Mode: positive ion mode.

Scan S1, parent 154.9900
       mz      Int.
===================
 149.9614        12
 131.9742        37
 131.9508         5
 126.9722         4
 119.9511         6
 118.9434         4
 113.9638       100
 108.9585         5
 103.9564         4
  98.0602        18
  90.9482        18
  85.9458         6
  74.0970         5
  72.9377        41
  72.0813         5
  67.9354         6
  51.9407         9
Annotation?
Reads as inorganic or metal-containing ion. Retention time: 120 s.

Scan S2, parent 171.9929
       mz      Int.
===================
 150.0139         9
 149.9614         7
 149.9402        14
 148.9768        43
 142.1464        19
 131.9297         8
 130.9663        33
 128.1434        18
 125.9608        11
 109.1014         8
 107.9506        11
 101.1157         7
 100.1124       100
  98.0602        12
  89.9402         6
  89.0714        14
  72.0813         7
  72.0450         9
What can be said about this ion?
Reads as inorganic or metal-containing ion. Retention time: 130 s.

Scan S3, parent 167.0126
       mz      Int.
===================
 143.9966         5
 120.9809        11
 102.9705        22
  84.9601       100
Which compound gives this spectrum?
Reads as inorganic or metal-containing ion. Retention time: 129 s.

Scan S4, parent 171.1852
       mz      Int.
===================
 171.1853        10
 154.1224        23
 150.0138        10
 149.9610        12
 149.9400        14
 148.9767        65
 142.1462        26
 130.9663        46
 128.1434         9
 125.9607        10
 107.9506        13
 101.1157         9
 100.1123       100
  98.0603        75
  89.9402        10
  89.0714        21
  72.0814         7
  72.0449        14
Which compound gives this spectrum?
Tentative composition C10H23N2+. Much of the strong signal is not assigned to this ion. Retention time: 119 s.

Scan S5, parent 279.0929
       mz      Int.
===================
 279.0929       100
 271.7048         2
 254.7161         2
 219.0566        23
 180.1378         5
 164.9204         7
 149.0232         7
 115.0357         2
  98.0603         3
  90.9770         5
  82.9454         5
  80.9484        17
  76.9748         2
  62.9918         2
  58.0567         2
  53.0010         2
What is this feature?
Tentative composition C18H16OP+. A better scan would help confirm this. Retention time: 121 s.

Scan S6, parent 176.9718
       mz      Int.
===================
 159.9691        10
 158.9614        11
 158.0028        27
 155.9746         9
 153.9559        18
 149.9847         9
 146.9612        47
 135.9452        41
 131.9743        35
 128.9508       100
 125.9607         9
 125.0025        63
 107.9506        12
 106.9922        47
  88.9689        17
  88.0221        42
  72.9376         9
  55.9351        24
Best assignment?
Reads as inorganic or metal-containing ion. Retention time: 122 s.

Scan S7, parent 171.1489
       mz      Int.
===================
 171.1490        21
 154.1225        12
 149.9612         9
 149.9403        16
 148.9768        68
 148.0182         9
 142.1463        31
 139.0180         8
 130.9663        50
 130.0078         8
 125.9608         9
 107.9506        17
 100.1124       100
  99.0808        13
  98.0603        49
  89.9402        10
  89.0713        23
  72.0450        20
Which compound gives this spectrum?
Likely formula C9H18N2O ([M+H]+, ion C9H19N2O+). Retention time: 120 s.
Annotated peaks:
  72.0450 C3H6NO+ loss of C6H13N
  89.0713 C3H9N2O+ loss of C6H10
  98.0603 C5H8NO+ loss of C4H11N
  99.0808 C6H11O+ loss of C3H8N2
  100.1124 C6H14N+ loss of C3H5NO
  154.1225 C9H16NO+ loss of NH3
  171.1490 precursor

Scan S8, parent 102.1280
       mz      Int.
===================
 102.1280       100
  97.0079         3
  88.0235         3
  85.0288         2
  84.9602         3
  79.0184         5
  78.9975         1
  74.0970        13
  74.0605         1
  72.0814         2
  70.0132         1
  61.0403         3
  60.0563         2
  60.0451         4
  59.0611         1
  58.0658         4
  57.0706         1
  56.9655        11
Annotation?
Tentatively Triethylamine, CCN(CC)CC (C6H15N, [M+H]+). Retention time: 120 s.

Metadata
Organism: Homo sapiens
Acquired on: Q Exactive
Material: blood plasma
Title: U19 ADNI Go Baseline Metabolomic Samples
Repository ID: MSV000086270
